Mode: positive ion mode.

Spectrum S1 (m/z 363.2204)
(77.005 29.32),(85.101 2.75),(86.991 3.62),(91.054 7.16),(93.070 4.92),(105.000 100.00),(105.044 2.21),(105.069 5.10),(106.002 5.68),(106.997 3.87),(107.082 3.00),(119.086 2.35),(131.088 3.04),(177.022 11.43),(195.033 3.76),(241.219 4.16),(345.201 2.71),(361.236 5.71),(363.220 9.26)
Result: Likely formula C18H34O5S ([M+H]+, ion C18H35O5S+). Estimated probability 0.84. Retention time: 3.6 min.
Annotated peaks: m/z 363.220 precursor | m/z 177.022 C6H9O4S+ | m/z 105.069 C8H9+ | m/z 105.000 C3H5O2S+ | m/z 93.070 C7H9+ | m/z 91.054 C7H7+ | m/z 77.005 C2H5OS+

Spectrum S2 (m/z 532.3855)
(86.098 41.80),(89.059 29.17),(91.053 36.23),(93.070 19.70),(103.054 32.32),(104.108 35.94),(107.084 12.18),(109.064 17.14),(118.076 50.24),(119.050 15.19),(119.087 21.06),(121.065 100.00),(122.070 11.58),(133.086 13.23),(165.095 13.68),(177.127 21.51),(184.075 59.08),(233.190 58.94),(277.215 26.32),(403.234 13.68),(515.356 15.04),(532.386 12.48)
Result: By mass alone: 119.087 C9H11+, 104.108 C5H14NO+, 103.054 C8H7+, 93.070 C7H9+, 89.059 C4H9O2+, 86.098 C5H12N+. Commonly read as 104.108 (choline), 89.059 (polyethylene glycol unit), though other structures fit. No formula scored well. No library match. Retention time: 3.6 min.

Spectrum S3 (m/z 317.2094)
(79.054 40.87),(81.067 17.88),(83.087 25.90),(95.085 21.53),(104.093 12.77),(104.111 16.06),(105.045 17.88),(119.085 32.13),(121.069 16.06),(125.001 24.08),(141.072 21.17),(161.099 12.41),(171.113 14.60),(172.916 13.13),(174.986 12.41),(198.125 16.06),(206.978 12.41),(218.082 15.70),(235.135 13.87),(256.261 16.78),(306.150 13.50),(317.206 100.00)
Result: By mass alone: 119.085 C9H11+, 79.054 C6H7+. No formula scored well. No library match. Retention time: 3.6 min.

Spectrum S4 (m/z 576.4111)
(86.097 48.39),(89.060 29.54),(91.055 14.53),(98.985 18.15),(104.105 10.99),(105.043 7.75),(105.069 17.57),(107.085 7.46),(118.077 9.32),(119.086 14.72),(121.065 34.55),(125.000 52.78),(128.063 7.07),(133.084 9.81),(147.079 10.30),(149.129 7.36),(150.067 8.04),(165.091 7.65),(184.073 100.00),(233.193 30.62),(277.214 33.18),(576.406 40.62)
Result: By mass alone: 119.086 C9H11+, 107.085 C8H11+, 91.055 C7H7+, 89.060 C4H9O2+, 86.097 C5H12N+. Commonly read as 89.060 (polyethylene glycol unit), though other structures fit. No formula scored well. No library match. Retention time: 3.6 min.

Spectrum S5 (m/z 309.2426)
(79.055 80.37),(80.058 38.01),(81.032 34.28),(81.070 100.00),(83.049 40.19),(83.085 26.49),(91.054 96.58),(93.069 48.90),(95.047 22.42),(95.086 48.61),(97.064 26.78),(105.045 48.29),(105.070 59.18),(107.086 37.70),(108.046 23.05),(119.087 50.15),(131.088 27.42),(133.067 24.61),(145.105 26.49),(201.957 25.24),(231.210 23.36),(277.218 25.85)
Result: Composition C19H33O3+; not identified further. Retention time: 3.7 min.

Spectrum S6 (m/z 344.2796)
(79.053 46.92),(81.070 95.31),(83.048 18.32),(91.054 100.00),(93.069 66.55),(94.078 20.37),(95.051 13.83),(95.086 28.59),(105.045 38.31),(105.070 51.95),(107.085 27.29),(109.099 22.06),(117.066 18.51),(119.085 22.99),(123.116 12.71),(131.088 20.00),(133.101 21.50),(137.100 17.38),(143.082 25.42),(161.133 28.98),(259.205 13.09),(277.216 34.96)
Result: Likely formula C19H34O4 ([M+NH4]+, ion C19H38NO4+). Estimated probability 0.88. Retention time: 3.7 min.
Annotated peaks: m/z 277.216 C18H29O2+ (loss of CH9NO2) | m/z 259.205 C18H27O+ (loss of CH11NO3) | m/z 161.133 C12H17+ | m/z 133.101 C10H13+ | m/z 123.116 C9H15+ | m/z 119.085 C9H11+ | m/z 107.085 C8H11+ | m/z 105.070 C8H9+ | m/z 95.086 C7H11+ | m/z 93.069 C7H9+ | m/z 91.054 C7H7+ | m/z 83.048 C5H7O+ | m/z 81.070 C6H9+ | m/z 79.053 C6H7+

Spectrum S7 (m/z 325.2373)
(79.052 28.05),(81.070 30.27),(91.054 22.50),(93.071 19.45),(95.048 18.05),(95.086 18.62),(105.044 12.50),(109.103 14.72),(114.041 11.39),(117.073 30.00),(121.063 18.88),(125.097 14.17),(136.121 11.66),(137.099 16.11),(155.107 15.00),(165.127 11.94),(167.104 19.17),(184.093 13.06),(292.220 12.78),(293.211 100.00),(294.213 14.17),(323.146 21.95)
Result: Ion formula probably C19H33O4+. Retention time: 3.8 min.

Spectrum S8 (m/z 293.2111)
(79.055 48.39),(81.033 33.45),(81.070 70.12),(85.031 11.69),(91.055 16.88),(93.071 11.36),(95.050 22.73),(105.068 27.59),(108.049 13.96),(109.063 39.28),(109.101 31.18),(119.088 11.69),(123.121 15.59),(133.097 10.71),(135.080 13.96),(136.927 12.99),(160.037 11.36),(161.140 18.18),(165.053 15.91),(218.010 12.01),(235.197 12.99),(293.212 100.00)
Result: Composition C18H29O3+; not identified further. Retention time: 3.8 min.

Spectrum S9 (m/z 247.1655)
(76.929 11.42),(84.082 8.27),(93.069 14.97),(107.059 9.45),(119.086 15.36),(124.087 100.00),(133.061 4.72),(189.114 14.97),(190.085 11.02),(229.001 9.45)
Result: Ion formula probably C11H23N2O4+. Estimated probability 0.76. Retention time: 3.9 min.
Annotated peaks: m/z 133.061 C4H9N2O3+ | m/z 119.086 C9H11+ | m/z 93.069 C7H9+

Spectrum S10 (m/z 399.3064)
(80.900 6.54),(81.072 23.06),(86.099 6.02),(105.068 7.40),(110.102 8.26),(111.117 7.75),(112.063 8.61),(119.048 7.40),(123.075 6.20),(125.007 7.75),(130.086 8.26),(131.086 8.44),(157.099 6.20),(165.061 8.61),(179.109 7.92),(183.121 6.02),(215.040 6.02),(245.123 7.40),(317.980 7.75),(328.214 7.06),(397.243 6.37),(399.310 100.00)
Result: By mass alone: 131.086 C10H11+, 111.117 C8H15+. No formula scored well. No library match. Retention time: 4.0 min.

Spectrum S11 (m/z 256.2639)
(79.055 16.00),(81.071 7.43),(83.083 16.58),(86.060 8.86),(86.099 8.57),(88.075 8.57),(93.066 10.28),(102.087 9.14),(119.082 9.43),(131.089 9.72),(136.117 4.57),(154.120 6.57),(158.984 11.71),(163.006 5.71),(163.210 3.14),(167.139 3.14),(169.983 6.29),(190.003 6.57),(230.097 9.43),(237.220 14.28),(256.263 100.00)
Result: Composition C16H34NO+; not identified further. A better scan would help confirm this. Retention time: 4.1 min.

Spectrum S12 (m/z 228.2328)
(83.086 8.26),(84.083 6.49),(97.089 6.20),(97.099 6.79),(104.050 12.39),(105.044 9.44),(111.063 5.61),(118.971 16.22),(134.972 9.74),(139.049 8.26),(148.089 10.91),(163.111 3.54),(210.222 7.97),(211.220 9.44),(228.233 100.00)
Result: Ion formula probably C14H30NO+. A better scan would help confirm this. Retention time: 4.1 min.

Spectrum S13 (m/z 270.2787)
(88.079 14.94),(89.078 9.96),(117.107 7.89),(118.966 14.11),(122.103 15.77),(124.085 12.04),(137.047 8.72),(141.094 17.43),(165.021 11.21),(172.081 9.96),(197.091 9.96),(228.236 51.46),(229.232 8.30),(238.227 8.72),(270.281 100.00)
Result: Ion formula probably C17H36NO+. Some main peaks are unassigned, so the spectrum may be mixed. Retention time: 4.1 min.

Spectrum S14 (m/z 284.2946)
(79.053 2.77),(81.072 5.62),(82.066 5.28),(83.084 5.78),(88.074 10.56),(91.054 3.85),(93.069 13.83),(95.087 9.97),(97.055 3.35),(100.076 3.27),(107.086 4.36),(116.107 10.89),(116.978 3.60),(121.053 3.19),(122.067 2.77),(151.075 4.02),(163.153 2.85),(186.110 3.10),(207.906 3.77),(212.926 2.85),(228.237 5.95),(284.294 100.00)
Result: Composition C18H38NO+; not identified further. Retention time: 4.3 min.

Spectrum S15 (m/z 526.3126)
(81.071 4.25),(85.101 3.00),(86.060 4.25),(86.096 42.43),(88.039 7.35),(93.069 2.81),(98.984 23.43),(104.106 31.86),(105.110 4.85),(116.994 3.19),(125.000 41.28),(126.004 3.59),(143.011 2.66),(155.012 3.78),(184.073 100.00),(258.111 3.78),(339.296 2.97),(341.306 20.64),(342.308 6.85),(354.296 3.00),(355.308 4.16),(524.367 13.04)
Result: Likely the lipid LPS 18:0 (C24H48NO9P, [M+H]+). Estimated probability 0.82. Retention time: 4.3 min.
Annotated peaks: m/z 341.306 C21H41O3+ | m/z 184.073 C5H15NO4P+ | m/z 125.000 C2H6O4P+ | m/z 104.106 C5H14NO+ | m/z 98.984 H4O4P+ | m/z 88.039 C3H6NO2+ | m/z 86.096 C5H12N+ | m/z 86.060 C4H8NO+

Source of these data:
Source: Mus musculus
Mass spectrometer: maXis
Sample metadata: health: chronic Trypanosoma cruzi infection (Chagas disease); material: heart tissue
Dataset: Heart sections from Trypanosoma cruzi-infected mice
